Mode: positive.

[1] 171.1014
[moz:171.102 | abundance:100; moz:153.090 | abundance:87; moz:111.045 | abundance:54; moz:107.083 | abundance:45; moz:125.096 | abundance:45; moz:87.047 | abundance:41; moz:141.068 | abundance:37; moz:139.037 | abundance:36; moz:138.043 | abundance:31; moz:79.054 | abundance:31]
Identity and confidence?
C9H15O3+; most likely C9H14O3 as [M+H]+. No structure assigned. Some main peaks are unassigned, so the spectrum may be mixed. RT 1.2 min.

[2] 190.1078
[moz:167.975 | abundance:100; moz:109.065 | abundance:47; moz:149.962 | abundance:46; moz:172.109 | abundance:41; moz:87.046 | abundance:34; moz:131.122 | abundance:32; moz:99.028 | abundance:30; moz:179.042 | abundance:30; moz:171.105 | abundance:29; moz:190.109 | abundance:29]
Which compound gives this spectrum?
Ion formula probably C8H16NO4+. Some main peaks are unassigned, so the spectrum may be mixed. RT 1.2 min.

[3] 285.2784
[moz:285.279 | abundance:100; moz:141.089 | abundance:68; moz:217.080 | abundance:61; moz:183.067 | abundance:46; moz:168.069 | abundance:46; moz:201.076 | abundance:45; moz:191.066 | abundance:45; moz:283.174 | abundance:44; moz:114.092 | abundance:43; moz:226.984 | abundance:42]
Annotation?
Ion formula probably C18H37O2+. Some main peaks are unassigned, so the spectrum may be mixed. RT 1.3 min.

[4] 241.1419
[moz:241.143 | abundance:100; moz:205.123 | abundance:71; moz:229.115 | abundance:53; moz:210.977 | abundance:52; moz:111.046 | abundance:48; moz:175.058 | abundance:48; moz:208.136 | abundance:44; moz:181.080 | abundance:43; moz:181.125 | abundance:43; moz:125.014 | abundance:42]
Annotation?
Ion formula probably C13H21O4+. This spectrum alone may not be enough to confirm it. Some main peaks are unassigned, so the spectrum may be mixed. RT 1.3 min.

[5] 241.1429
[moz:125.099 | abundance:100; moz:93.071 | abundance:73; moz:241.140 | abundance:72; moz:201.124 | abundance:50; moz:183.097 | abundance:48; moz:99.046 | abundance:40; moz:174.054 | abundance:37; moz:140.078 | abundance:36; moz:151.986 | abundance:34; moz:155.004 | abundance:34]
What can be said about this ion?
Low-mass fragments fit 93.071 C7H9+. RT 1.3 min.

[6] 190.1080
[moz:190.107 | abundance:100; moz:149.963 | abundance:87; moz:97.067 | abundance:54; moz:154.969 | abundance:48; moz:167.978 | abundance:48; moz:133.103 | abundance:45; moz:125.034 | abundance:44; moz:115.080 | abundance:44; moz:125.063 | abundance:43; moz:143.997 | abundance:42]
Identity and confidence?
Ion formula probably C8H16NO4+. A better scan would help confirm this. Some main peaks are unassigned, so the spectrum may be mixed. RT 1.3 min.

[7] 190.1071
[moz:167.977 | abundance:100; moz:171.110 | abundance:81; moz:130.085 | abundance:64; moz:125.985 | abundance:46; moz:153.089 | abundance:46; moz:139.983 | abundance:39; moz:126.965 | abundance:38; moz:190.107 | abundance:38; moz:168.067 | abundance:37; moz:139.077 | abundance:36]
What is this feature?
Ion formula probably C8H16NO4+. Some main peaks are unassigned, so the spectrum may be mixed. RT 1.4 min.

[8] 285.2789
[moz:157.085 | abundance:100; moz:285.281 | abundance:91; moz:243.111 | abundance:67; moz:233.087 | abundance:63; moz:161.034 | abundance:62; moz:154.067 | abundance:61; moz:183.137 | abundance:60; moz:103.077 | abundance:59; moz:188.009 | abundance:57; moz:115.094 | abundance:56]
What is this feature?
Ion formula probably C18H37O2+. Some main peaks are unassigned, so the spectrum may be mixed. RT 1.4 min.

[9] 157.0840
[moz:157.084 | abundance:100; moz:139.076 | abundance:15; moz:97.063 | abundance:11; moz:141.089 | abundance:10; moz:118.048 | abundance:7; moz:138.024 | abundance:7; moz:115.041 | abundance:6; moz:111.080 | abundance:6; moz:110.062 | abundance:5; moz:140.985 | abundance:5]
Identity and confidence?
Ion formula probably C6H14NaO3+. Another ion of the same compound would help confirm this. RT 1.4 min.

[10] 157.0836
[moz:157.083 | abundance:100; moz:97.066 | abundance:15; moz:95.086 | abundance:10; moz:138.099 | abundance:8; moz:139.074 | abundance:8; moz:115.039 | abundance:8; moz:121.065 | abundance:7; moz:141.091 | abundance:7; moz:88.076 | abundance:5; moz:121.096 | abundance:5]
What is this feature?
The ion is C6H14NaO3+. Another ion of the same compound would help confirm this. RT 1.4 min.

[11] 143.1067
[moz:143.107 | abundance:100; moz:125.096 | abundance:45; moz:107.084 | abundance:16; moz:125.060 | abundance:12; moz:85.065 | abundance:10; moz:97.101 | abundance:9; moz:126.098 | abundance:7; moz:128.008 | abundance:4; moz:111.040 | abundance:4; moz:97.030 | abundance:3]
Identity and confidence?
The ion is C8H15O2+. A better scan would help confirm this. RT 1.4 min.
Assigned peaks: 85.065 = C5H9O+; 97.101 = C7H13+; 107.084 = C8H11+; 125.096 = C8H13O+; 143.107 = C8H15O2+ precursor
Structure candidates for C8H14O2 [M+H]+, most likely first: CCCC1CCCC(=O)O1 (26%); 4,6,6-trimethyl-2,3-dihydropyran-2-ol, CC1=CC(C)(C)OC(O)C1 (6%); gamma-Octanolactone, CCCCC1CCC(=O)O1 (4%); 7-ethyloxepan-2-one, CCC1CCCCC(=O)O1 (4%); not listed (60%)

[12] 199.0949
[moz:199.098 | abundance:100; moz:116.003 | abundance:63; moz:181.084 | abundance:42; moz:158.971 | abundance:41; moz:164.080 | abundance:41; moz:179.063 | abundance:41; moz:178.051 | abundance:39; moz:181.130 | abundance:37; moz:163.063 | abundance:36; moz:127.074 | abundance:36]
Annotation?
Losses from the precursor: H2O to 181.084. RT 1.4 min.

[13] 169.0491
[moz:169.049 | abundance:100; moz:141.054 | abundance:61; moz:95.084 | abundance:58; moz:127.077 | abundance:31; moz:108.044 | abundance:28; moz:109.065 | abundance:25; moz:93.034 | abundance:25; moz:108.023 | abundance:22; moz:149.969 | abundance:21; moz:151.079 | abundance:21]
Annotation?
Ion formula probably C8H9O4+. Some main peaks are unassigned, so the spectrum may be mixed. RT 1.5 min.

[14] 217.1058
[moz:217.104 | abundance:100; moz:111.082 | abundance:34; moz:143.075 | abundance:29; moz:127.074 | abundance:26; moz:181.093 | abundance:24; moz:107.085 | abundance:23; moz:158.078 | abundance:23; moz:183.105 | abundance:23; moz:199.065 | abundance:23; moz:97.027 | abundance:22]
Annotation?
Low-mass fragments fit 107.085 C8H11+. RT 1.5 min.

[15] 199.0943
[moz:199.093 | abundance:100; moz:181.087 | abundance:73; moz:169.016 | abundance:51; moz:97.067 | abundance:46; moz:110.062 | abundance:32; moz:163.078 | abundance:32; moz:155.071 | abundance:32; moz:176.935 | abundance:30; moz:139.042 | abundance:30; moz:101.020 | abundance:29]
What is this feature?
Ion formula probably C8H16NaO4+. Another ion of the same compound would help confirm this. Some main peaks are unassigned, so the spectrum may be mixed. RT 1.5 min.

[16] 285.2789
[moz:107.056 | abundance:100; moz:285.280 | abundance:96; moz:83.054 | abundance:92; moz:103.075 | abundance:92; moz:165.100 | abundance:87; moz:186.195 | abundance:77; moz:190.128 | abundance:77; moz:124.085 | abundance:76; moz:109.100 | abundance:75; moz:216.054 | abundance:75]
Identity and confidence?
Ion formula probably C18H37O2+. Some main peaks are unassigned, so the spectrum may be mixed. RT 1.6 min.

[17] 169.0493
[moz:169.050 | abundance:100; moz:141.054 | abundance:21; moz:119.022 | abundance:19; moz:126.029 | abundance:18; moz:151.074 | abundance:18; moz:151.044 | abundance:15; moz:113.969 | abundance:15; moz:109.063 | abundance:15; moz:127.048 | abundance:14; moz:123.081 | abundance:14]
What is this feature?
Ion formula probably C8H9O4+. RT 1.6 min.

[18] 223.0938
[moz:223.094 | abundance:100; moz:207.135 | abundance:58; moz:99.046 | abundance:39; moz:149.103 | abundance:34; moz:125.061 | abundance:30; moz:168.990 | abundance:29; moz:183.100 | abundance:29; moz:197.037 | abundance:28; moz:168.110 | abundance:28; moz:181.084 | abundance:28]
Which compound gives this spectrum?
Ion formula probably C10H16NaO4+. Another ion of the same compound would help confirm this. Some main peaks are unassigned, so the spectrum may be mixed. RT 1.6 min.

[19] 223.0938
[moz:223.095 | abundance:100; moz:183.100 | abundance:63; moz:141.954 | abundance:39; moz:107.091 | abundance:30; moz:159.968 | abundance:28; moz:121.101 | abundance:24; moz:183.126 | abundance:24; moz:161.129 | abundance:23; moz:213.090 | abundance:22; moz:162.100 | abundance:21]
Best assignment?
Ion formula probably C10H16NaO4+. Another ion of the same compound would help confirm this. RT 1.6 min.

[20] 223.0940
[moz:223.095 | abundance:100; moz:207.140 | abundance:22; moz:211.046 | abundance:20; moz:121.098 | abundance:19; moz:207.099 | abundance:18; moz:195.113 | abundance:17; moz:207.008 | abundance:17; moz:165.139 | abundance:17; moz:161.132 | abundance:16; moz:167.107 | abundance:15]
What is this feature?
Ion formula probably C10H16NaO4+. Some main peaks are unassigned, so the spectrum may be mixed. RT 1.7 min.

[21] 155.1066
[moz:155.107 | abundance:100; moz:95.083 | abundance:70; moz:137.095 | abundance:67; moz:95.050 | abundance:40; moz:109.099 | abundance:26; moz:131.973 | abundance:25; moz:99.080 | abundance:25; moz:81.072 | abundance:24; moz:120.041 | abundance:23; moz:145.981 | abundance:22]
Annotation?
The ion is C9H15O2+. RT 1.7 min.

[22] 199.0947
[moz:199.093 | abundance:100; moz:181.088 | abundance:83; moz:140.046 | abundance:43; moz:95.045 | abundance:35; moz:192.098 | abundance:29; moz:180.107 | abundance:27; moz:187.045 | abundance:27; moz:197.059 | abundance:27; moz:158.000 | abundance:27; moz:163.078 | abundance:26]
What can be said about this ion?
Ion formula probably C8H16NaO4+. Another ion of the same compound would help confirm this. Some main peaks are unassigned, so the spectrum may be mixed. RT 1.7 min.

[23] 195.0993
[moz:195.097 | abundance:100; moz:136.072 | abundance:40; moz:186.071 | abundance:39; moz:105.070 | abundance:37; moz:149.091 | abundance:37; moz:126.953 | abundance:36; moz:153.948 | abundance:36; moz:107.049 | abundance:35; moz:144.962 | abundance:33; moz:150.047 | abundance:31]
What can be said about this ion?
Not annotated. RT 1.7 min.

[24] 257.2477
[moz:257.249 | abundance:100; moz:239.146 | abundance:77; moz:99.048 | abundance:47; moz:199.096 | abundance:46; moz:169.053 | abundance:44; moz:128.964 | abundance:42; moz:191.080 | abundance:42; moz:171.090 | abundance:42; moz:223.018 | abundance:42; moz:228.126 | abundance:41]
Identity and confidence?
Ion formula probably C16H33O2+. Some main peaks are unassigned, so the spectrum may be mixed. RT 1.7 min.

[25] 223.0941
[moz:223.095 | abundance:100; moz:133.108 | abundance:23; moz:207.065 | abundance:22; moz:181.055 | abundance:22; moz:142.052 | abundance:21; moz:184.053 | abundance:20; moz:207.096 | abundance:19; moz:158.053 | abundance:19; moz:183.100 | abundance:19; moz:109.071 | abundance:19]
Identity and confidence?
Ion formula probably C10H16NaO4+. A better scan would help confirm this. Some main peaks are unassigned, so the spectrum may be mixed. RT 1.7 min.

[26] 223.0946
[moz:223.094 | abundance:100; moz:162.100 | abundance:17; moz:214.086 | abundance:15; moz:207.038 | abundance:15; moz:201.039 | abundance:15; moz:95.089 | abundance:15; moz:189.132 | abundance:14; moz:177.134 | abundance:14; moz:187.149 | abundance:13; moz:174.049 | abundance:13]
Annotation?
Ion formula probably C10H16NaO4+. A better scan would help confirm this. Some main peaks are unassigned, so the spectrum may be mixed. RT 1.7 min.

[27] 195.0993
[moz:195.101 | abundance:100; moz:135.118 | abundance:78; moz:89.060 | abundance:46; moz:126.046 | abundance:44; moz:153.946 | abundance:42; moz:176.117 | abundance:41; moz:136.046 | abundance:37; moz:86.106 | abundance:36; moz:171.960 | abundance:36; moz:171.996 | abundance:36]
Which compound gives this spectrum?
Low-mass fragments fit 89.060 C4H9O2+. Commonly read as 89.060 (polyethylene glycol unit), though other structures fit. RT 1.7 min.

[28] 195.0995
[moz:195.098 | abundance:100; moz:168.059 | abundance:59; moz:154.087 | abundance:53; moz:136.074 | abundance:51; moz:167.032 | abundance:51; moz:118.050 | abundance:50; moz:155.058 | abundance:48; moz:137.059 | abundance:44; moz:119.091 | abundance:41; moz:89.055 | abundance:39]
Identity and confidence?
Low-mass fragments fit 118.050 C4H8NO3+. RT 1.8 min.

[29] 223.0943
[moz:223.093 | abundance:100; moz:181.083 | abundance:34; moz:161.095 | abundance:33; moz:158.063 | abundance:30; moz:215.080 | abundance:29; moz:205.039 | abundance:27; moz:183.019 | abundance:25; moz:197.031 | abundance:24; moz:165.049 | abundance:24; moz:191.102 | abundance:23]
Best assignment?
Ion formula probably C10H16NaO4+. Some main peaks are unassigned, so the spectrum may be mixed. RT 1.8 min.

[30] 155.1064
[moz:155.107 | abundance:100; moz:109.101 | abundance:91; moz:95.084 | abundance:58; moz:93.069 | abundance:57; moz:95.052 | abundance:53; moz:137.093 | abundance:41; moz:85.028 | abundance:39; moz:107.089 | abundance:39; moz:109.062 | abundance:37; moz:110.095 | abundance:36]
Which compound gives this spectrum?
The ion is C9H15O2+. RT 1.8 min.

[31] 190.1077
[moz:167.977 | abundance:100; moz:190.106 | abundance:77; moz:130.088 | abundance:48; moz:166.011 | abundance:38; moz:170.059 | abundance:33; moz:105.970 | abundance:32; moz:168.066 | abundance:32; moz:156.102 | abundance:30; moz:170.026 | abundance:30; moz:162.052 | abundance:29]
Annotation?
Ion formula probably C8H16NO4+. Some main peaks are unassigned, so the spectrum may be mixed. RT 1.8 min.

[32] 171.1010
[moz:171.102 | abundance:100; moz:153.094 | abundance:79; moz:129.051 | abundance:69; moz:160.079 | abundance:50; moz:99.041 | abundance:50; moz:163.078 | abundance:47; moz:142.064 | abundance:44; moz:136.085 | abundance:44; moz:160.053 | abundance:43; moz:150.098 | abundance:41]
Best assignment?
The ion is C9H15O3+. A better scan would help confirm this. Some main peaks are unassigned, so the spectrum may be mixed. RT 1.8 min.

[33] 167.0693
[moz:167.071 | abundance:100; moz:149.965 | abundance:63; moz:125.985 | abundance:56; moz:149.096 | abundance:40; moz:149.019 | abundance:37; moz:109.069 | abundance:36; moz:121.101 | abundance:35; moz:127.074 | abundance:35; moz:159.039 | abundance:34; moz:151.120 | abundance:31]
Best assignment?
No confident match or formula. RT 1.8 min.

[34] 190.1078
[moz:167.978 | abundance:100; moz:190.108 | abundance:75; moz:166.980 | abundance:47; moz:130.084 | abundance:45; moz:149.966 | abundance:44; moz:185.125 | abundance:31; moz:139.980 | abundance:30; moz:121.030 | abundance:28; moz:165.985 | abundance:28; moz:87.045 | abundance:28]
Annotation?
Ion formula probably C8H16NO4+. Some main peaks are unassigned, so the spectrum may be mixed. RT 1.9 min.

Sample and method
Organism or sample type: Homo sapiens
Mass spectrometer: maXis
Material: house floor surface swab
Project: Amazon urbanization skin and environmental samples
Keywords: Amazon, skin, environment, urbanization
